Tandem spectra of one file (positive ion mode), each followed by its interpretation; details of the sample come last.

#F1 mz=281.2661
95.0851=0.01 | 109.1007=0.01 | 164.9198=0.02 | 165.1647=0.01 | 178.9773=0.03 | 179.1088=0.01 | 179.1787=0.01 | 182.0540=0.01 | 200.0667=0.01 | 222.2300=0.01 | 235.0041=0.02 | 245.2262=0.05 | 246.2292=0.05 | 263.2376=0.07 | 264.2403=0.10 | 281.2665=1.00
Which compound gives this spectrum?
Composition C18H34NO+; not identified further. The selected precursor is its M+1 isotope peak. Retention 531 s.

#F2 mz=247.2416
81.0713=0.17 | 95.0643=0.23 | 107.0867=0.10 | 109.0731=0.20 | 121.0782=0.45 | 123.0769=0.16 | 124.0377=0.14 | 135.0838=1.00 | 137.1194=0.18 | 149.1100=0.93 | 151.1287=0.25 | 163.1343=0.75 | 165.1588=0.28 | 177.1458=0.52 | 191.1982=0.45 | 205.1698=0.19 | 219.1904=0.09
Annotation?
Composition C18H31+; not identified further. This scan alone may not settle the call. Much of the strong signal is not assigned to this ion. Retention 591 s.

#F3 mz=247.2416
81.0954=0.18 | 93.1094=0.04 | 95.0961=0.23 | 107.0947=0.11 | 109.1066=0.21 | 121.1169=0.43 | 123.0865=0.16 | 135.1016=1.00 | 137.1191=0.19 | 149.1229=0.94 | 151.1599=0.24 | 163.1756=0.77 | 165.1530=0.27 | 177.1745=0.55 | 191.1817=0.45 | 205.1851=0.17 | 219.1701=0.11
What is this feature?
Ion formula probably C18H31+. This scan alone may not settle the call. Much of the strong signal is not assigned to this ion. Retention 564 s.

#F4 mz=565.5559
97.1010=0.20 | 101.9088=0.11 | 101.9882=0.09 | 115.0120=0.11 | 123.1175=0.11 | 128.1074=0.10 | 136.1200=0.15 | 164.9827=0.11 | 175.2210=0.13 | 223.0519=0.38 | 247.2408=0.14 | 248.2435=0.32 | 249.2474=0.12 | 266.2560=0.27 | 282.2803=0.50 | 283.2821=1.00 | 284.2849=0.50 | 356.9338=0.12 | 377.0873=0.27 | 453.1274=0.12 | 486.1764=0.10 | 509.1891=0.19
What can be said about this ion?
Ion formula probably C36H71N2O2+. The selected precursor is its M+2 isotope peak. Retention 564 s.

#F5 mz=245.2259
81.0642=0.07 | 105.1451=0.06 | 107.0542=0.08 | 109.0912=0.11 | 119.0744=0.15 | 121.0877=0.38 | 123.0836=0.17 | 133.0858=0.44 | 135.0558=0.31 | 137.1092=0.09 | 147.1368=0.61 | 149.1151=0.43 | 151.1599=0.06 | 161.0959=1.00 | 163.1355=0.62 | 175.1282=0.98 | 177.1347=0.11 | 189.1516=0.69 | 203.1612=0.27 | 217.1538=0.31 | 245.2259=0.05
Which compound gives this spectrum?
Ion formula probably C18H29+. Another ion of the same compound would help confirm this. Much of the strong signal is not assigned to this ion. Retention 511 s.

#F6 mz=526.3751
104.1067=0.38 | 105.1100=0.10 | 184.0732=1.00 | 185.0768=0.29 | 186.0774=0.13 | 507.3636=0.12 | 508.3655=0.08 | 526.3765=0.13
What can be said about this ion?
Ion formula probably C26H55NO7P+. The selected precursor is its M+2 isotope peak. Retention 539 s.

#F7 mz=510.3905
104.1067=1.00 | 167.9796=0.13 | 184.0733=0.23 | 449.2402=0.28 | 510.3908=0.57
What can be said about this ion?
A weak lead: LPC O-18:0, C26H56NO6P, [M+H]+. Retention 601 s.
Annotated peaks: 510.3908 = C26H57NO6P+ (precursor); 184.0733 = C5H15NO4P+; 104.1067 = C5H14NO+

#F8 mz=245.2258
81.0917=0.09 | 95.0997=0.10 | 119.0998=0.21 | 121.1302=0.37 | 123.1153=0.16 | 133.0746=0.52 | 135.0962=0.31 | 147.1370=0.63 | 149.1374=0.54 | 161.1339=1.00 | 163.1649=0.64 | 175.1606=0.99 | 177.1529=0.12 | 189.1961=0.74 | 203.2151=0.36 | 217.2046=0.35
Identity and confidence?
Ion formula probably C18H29+. May be an in-source fragment. Much of the strong signal is not assigned to this ion. Retention 499 s.

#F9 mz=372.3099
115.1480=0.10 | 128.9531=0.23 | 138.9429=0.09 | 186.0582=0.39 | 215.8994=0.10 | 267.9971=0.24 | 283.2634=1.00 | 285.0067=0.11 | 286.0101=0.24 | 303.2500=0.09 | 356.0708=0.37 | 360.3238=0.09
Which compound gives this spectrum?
Composition C21H42NO4+; not identified further. This scan alone may not settle the call. Retention 512 s.

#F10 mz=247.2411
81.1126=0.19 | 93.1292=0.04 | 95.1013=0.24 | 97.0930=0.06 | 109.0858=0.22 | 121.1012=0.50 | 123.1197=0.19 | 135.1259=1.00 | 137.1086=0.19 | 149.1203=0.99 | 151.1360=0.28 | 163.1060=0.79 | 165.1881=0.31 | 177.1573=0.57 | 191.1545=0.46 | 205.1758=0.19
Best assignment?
Ion formula probably C18H31+. This scan alone may not settle the call. Much of the strong signal is not assigned to this ion. Retention 572 s.

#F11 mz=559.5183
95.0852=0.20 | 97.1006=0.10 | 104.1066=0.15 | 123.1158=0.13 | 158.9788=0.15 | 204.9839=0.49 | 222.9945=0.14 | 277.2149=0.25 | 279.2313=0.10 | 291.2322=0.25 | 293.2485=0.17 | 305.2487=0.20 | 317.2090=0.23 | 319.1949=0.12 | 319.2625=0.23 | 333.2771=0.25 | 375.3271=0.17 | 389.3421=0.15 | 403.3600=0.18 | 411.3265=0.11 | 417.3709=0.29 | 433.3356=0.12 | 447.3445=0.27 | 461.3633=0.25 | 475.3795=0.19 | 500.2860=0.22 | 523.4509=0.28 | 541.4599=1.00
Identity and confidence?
Ion formula probably C36H67N2O2+. This scan alone may not settle the call. Retention 511 s.

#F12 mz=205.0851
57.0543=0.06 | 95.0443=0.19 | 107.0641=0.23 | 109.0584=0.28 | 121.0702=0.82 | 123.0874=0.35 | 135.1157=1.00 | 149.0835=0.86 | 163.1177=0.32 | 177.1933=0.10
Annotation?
Composition C12H13O3+; not identified further. This scan alone may not settle the call. Much of the strong signal is not assigned to this ion. Retention 570 s.

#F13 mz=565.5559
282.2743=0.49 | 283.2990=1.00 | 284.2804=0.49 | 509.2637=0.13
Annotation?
Ion formula probably C36H71N2O2+. The selected precursor is its M+2 isotope peak. Retention 564 s.

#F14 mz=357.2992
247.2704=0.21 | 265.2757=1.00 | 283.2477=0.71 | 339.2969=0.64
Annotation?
Ion formula probably C21H41O4+. This scan alone may not settle the call. Much of the strong signal is not assigned to this ion. Retention 590 s.

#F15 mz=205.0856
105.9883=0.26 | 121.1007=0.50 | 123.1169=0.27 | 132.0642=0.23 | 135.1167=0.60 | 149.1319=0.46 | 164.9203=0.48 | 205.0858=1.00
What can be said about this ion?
Composition C12H13O3+; not identified further. This scan alone may not settle the call. Retention 595 s.

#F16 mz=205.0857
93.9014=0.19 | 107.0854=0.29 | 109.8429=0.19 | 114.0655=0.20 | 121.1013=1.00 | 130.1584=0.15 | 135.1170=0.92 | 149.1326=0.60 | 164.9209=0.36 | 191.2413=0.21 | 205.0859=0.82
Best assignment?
Composition C12H13O3+; not identified further. This scan alone may not settle the call. Retention 582 s.

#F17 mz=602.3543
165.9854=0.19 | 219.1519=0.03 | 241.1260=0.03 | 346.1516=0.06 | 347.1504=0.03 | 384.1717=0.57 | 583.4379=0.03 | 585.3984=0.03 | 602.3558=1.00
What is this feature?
Composition C34H49N3NaO5+; not identified further. This scan alone may not settle the call. Retention 550 s.

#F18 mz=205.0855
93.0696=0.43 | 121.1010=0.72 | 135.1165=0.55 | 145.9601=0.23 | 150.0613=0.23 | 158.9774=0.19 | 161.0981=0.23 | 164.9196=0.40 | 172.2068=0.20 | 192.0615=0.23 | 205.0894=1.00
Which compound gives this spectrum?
C12H13O3+; most likely C12H12O3 as [M+H]+. No structure assigned. Retention 504 s.

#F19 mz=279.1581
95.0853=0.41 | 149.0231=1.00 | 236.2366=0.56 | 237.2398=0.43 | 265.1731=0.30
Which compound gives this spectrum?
C16H23O4+; most likely C16H22O4 as [M+H]+. No structure assigned. Class: Benzene and substituted derivatives. Retention 549 s.
Annotated peaks: 149.0231 = C8H5O3+ (C8H18O lost); 95.0853 = C7H11+ (C9H12O4 lost)
Chance of each structure for C16H22O4 [M+H]+: 0.32 Dibutyl phthalate, CCCCOC(=O)c1ccccc1C(=O)OCCCC; 0.04 Diisobutyl phthalate, CC(C)COC(=O)c1ccccc1C(=O)OCC(C)C; 0.04 Octyl hydrogen phthalate, CCCCCCCCOC(=O)c1ccccc1C(=O)O; 0.60 not listed

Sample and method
Organism: Homo sapiens
Method: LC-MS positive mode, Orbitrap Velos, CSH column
Material: plasma
Extract: modified Folch chloroform/methanol
Title: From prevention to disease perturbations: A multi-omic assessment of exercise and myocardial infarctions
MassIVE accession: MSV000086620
